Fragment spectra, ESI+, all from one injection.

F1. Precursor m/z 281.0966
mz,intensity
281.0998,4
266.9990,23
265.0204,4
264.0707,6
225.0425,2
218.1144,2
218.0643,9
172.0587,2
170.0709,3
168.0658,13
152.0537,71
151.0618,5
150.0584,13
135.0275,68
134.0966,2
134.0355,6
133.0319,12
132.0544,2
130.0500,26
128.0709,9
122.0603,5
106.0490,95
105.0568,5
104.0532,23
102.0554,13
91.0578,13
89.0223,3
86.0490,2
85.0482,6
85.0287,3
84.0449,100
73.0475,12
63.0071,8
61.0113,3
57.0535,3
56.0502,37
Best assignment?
Losses from the precursor: C5H7NO3 to 152.0537. By mass alone: 168.0658 C8H10NO3+, 130.0500 C5H8NO3+, 128.0709 C6H10NO2+, 102.0554 C4H8NO2+, 84.0449 C4H6NO+. Commonly read as 84.0449 (glutamate or glutamine fragment), though other structures fit. Eluted at 1.5 min.

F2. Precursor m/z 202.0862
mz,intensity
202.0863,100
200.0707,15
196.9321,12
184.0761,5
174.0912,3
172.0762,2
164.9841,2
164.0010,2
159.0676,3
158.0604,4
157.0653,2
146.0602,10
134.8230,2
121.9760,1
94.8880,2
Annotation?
Losses from the precursor: H2O to 184.0761, CO to 174.0912, CH2O to 172.0762, CH3NO to 157.0653. Eluted at 1.7 min.

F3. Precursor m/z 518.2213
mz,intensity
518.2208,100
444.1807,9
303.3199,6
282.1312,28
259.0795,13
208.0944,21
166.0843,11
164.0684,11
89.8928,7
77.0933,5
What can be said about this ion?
Tentative composition C21H37NNaO12+. Likely class: Organooxygen compounds. Another ion of the same compound would help confirm this. Confidence 0.72. Eluted at 1.5 min.

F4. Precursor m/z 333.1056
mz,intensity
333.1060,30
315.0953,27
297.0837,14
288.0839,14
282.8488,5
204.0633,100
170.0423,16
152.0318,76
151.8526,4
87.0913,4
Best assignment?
Losses from the precursor: H2O to 315.0953, CH3NO to 288.0839, C5H7NO3 to 204.0633. Fragment formulas: 315.0953 C14H16N2NaO5+, 288.0839 C13H15NNaO5+, 204.0633 C9H11NNaO3+, 170.0423 C5H9NNaO4+, 152.0318 C5H7NNaO3+, 87.0913 C4H11N2+. Tentatively Glutamyltyrosine, NC(CCC(=O)NC(Cc1ccc(O)cc1)C(=O)O)C(=O)O or a related isomer (C14H18N2O6, [M+Na]+). Likely class: Carboxylic acids and derivatives. Confidence 0.66. Eluted at 1.7 min.
Chance of each structure for C14H18N2O6 [M+Na]+: Glutamyltyrosine, NC(CCC(=O)NC(Cc1ccc(O)cc1)C(=O)O)C(=O)O (0.13); NC(CCC(=O)OC(=O)C(N)Cc1ccc(O)cc1)C(=O)O (0.06); something else (0.81)

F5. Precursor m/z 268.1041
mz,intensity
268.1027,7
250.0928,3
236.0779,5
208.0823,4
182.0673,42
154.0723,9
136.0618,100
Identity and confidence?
Losses from the precursor: C5H8O4 to 136.0618. Fragments: 236.0779 C9H10N5O3+, 182.0673 C6H8N5O2+, 154.0723 C5H8N5O+, 136.0618 C5H6N5+. [M+H]+ of C10H13N5O4, probably Adenosine, Nc1ncnc2c1ncn2C1OC(CO)C(O)C1O. Likely class: Purine nucleosides. Confidence 0.82. Eluted at 1.6 min.
Chance of each structure for C10H13N5O4 [M+H]+: Adenosine, Nc1ncnc2c1ncn2C1OC(CO)C(O)C1O (0.82); something else (0.18)

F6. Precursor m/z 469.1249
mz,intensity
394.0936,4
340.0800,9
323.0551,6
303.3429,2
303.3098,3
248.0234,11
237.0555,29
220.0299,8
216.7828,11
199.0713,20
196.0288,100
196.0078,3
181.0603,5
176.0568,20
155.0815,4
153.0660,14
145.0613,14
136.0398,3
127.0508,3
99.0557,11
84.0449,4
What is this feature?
Fragment formulas: 199.0713 C8H11N2O4+, 176.0568 C7H6N5O+, 145.0613 C5H9N2O3+. Likely formula C16H20N8O7S ([M+H]+, ion C16H21N8O7S+). Likely class: Carboxylic acids and derivatives. Confidence 0.89. Eluted at 1.6 min.
Chance of each structure for C16H20N8O7S [M+H]+: NC(CCC(=O)NC(CSc1nc2nccnc2c(=O)n1N)C(=O)NCC(=O)O)C(=O)O (in silico) (0.15); Nc1nc2nc(SCC(NC(=O)CCC(N)C(=O)O)C(=O)NCC(=O)O)cnc2c(=O)[nH]1 (in silico) (0.04); Nc1nc2ncc(SCC(NC(=O)CCC(N)C(=O)O)C(=O)NCC(=O)O)nc2c(=O)[nH]1 (in silico) (0.03); something else (0.78)

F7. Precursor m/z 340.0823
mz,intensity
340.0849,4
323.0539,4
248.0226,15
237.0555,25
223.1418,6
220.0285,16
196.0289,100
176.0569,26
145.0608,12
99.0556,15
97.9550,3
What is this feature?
By mass alone: 145.0608 C5H9N2O3+, 99.0556 C4H7N2O+. Ranked ion formulas (unconfirmed): C16H16ClN3NaO2+ (77% of fragment height). Eluted at 1.6 min.

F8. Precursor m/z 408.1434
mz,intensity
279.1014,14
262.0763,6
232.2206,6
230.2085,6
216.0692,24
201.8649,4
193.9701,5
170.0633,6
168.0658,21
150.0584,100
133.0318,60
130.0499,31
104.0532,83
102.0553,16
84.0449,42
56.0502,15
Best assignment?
Losses from the precursor: C5H7NO3 to 279.1014. Main product ions: 150.0584 C5H12NO2S+, 133.0318 C5H9O2S+, 104.0532 C4H10NS+, 84.0449 C4H6NO+. Tentatively gamma-Glutamyl-gamma-glutamyl-methionine, CSCCC(NC(=O)CCC(NC(=O)CCC(N)C(=O)O)C(=O)O)C(=O)O (C15H25N3O8S, [M+H]+). Likely class: Carboxylic acids and derivatives. Confidence 0.53. Eluted at 1.7 min.
Chance of each structure for C15H25N3O8S [M+H]+: gamma-Glutamyl-gamma-glutamyl-methionine, CSCCC(NC(=O)CCC(NC(=O)CCC(N)C(=O)O)C(=O)O)C(=O)O (0.53); something else (0.47)

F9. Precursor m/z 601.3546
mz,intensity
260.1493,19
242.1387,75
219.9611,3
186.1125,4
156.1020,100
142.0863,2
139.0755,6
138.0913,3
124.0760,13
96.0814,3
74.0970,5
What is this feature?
By mass alone: 156.1020 C8H14NO2+, 124.0760 C7H10NO+. Ranked ion formulas (unconfirmed): C26H53N2O13+ (88% of fragment height). Eluted at 1.6 min.

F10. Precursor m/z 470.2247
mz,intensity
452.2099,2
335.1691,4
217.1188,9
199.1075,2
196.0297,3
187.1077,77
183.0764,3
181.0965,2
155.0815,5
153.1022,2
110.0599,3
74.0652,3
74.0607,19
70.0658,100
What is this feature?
Likely formula C20H31N5O8 ([M+H]+, ion C20H32N5O8+). Likely class: Polypeptides. Confidence 0.87. Eluted at 1.7 min.
Chance of each structure for C20H31N5O8 [M+H]+: CC(NC(=O)C1CCCN1C(=O)C(NC(=O)C(C)NC(=O)C1CCC(=O)N1)C(C)O)C(=O)O (in silico) (0.16); something else (0.84)

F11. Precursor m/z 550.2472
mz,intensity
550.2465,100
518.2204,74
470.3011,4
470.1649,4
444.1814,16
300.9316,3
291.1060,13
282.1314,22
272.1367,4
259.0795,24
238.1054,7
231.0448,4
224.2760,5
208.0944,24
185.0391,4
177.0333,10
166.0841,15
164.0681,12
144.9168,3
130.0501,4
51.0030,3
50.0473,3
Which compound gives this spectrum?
By mass alone: 130.0501 C5H8NO3+. Ranked ion formulas (unconfirmed): C28H40NO8S+ (82% of fragment height). Eluted at 1.5 min.

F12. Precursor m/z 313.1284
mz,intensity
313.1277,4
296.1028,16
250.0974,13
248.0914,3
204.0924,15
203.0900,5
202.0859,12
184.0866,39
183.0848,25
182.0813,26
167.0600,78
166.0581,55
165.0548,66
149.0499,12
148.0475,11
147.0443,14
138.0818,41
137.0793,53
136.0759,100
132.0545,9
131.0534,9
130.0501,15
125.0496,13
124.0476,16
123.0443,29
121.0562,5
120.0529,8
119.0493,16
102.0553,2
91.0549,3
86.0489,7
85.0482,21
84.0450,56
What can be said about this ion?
Losses from the precursor: NH3 to 296.1028, C5H7NO3 to 184.0866. By mass alone: 136.0759 C8H10NO+, 130.0501 C5H8NO3+, 123.0443 C7H7O2+, 84.0450 C4H6NO+. Commonly read as 136.0759 (tyrosine immonium), 84.0450 (glutamate or glutamine fragment), though other structures fit. Eluted at 1.7 min.

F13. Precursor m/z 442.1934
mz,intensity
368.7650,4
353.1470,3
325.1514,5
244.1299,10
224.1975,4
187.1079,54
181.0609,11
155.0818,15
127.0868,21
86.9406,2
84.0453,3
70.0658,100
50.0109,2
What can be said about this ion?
Fragment formulas: 244.1299 C10H18N3O4+, 187.1079 C8H15N2O3+, 181.0609 C8H9N2O3+, 155.0818 C7H11N2O2+, 127.0868 C6H11N2O+, 70.0658 C4H8N+. Likely formula C18H27N5O8 ([M+H]+, ion C18H28N5O8+). Confidence 0.84. Eluted at 1.6 min.
Chance of each structure for C18H27N5O8 [M+H]+: CC(NC(=O)C1CCCN1C(=O)CNC(=O)C(CO)NC(=O)C1CCC(=O)N1)C(=O)O (in silico) (0.18); something else (0.82)

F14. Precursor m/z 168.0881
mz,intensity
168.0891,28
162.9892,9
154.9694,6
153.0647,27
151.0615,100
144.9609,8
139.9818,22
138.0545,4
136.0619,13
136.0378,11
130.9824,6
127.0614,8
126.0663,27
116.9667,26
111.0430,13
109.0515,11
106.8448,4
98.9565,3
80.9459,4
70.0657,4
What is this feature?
Losses from the precursor: NH3 to 151.0615, CH4O to 136.0619. Fragment formulas: 151.0615 C6H7N4O+, 136.0619 C5H6N5+, 127.0614 C4H7N4O+, 126.0663 C5H8N3O+, 109.0515 C4H5N4+. Likely formula C6H9N5O ([M+H]+, ion C6H10N5O+). Confidence 0.85. Eluted at 1.8 min.
Chance of each structure for C6H9N5O [M+H]+: COC1=C2NC=NC2N=C(N)N1 (in silico) (0.10); something else (0.90)

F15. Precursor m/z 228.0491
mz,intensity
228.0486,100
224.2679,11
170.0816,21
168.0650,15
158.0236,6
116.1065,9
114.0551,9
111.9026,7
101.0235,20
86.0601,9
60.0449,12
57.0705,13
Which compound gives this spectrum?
The ion is C8H7N5NaO2+. Another ion of the same compound would help confirm this. Eluted at 2.1 min.

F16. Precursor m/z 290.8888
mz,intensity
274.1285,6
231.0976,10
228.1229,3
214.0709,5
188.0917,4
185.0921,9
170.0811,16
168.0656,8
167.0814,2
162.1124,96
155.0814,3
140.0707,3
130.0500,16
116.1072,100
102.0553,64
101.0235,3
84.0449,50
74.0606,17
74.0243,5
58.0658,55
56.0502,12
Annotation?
By mass alone: 84.0449 C4H6NO+, 74.0606 C3H8NO+, 74.0243 C2H4NO2+. Commonly read as 84.0449 (glutamate or glutamine fragment), though other structures fit. Eluted at 2.0 min.

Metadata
Organism: Synechococcus elongatus PCC 7942
Instrument: Q Exactive HF
Study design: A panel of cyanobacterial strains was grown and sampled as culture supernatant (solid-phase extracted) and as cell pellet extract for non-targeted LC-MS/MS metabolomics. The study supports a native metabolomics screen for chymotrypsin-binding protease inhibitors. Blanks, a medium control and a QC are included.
Extract: methanol-water (4:1)
Material: cell pellet
Method: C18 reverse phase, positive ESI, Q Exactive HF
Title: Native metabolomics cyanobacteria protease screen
